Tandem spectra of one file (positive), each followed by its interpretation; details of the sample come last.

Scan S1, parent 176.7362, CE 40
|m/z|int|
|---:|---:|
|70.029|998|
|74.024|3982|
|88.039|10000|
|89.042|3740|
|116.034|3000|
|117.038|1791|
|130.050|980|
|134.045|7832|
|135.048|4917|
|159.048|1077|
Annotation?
Formula: undetermined. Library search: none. The spectrum may be mixed. Retention time: 559 s.

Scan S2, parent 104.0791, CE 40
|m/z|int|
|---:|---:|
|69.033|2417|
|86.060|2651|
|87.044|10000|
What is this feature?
Formula: undetermined. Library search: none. The spectrum may be mixed. Retention time: 559 s.

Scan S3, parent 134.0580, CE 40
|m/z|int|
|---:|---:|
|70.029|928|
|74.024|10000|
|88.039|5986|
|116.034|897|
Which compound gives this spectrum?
Fragments with one fitting formula: 70.029 C3H4NO+. Formula: undetermined. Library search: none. The spectrum may be mixed. Retention time: 559 s.

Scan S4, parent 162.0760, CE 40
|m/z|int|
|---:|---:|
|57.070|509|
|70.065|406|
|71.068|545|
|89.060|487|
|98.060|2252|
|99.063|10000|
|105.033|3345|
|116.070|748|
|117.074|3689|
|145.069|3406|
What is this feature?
C6H12NO4+; most likely C6H11NO4 as [M+H]+. No structure assigned. Much of the strong signal is not assigned to this ion. Retention time: 559 s.

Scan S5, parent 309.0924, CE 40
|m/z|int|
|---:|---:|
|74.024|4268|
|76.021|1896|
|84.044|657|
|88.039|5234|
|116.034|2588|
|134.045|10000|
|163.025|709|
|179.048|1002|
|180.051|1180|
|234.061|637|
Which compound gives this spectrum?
Fragments with one fitting formula: 116.034 C4H6NO3+, 88.039 C3H6NO2+, 84.044 C4H6NO+, 74.024 C2H4NO2+. Formula: undetermined. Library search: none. Retention time: 560 s.

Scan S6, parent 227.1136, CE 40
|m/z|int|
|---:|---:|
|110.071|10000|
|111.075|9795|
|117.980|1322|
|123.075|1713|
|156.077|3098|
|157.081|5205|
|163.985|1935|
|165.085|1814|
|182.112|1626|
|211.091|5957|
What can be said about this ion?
C9H15N4O3+; most likely C9H14N4O3 as [M+H]+. No structure assigned. Much of the strong signal is not assigned to this ion. Retention time: 560 s.

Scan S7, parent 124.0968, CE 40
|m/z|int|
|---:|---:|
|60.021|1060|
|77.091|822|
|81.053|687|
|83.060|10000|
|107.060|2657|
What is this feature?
Formula: undetermined. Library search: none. The spectrum may be mixed. Retention time: 560 s.

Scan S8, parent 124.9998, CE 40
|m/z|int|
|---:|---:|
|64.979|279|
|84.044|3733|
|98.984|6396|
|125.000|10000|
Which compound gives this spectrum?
C2H6O4P+; most likely C2H5O4P as [M+H]+. No structure assigned. This scan alone may not settle the call. Retention time: 561 s.
Peak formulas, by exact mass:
125.000: C2H6O4P+ (precursor)
98.984: H4O4P+

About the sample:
Instrument: Thermo Q Exactive HF-X Orbitrap
Run type: pooled QC
Method: data-dependent MS/MS, positive mode
Run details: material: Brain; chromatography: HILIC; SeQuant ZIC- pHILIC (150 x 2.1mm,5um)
Data set: Balancing brain metabolic states during sickness and recovery sleep
Repository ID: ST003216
